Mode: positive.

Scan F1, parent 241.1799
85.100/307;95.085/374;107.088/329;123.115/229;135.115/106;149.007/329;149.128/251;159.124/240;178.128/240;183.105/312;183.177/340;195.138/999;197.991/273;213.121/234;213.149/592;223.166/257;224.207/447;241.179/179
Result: Best ion formula, uncertain: C14H25O3+. Much of the strong signal is not assigned to this ion. Retention 390 s.

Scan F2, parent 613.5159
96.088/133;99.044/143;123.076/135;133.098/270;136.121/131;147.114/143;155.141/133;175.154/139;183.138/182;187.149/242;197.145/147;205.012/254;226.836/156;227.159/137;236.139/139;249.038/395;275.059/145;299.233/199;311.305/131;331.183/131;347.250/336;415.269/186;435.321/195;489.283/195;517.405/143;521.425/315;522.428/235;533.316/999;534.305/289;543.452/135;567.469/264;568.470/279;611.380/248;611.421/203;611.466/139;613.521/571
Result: Best ion formula, uncertain: C40H69O4+. Another ion of the same compound would help confirm this. Much of the strong signal is not assigned to this ion. Retention 428 s.

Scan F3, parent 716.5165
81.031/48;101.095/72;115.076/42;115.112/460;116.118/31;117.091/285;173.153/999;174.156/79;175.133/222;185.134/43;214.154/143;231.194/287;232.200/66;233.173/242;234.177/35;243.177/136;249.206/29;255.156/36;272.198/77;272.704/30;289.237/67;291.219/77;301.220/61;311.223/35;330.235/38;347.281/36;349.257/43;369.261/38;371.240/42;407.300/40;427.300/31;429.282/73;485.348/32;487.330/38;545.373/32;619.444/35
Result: Best ion formula, uncertain: C35H74NO13+. The call may need more than this one scan. (p = 0.69). Retention 585 s.
Assigned peaks: 101.095 = C6H13O+; 115.076 = C6H11O2+; 115.112 = C7H15O+; 117.091 = C6H13O2+; 173.153 = C10H21O2+; 175.133 = C9H19O3+; 231.194 = C13H27O3+; 233.173 = C12H25O4+; 289.237 = C16H33O4+; 349.257 = C18H37O6+; 371.240 = C20H35O6+; 407.300 = C21H43O7+
Possible structures for C35H70O13 [M+NH4]+ (probability): CCCCCCCCCCCCCOCCOCCOCCOCCOCCOCCOCCOCCOCCOCCOCC(=O)O (31%); none of these (69%)

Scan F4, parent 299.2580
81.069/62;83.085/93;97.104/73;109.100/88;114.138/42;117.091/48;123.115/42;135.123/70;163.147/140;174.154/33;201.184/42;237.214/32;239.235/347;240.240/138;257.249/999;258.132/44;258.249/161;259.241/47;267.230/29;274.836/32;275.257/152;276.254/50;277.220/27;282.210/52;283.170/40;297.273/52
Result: C18H35O3+; most likely C18H34O3 as [M+H]+. No structure assigned. (p = 0.73). Retention 462 s.
Assigned peaks: 81.069 = C6H9+; 83.085 = C6H11+; 109.100 = C8H13+; 117.091 = C6H13O2+; 123.115 = C9H15+; 163.147 = C12H19+; 201.184 = C12H25O2+; 239.235 = C16H31O+; 257.249 = C16H33O2+
Possible structures for C18H34O3 [M+H]+ (probability): FA 18:1+1O, CCCCCCCCC1OC1CCCCCCCC(=O)O (10%); none of these (90%)

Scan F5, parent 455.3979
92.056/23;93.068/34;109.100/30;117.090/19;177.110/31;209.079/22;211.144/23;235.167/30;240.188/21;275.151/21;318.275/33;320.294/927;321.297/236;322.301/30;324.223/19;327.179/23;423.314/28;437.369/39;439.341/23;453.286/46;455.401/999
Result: Formula candidates: C30H51N2O+ (29% of fragment height). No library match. Retention 379 s.

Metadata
Organism or sample type: Homo sapiens
Acquired on: maXis
Preparation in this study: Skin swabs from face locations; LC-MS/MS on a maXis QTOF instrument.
Treatment: no cleanser (washout, water only)
Time: end of washout, week 4
Material: facial skin swab
Study: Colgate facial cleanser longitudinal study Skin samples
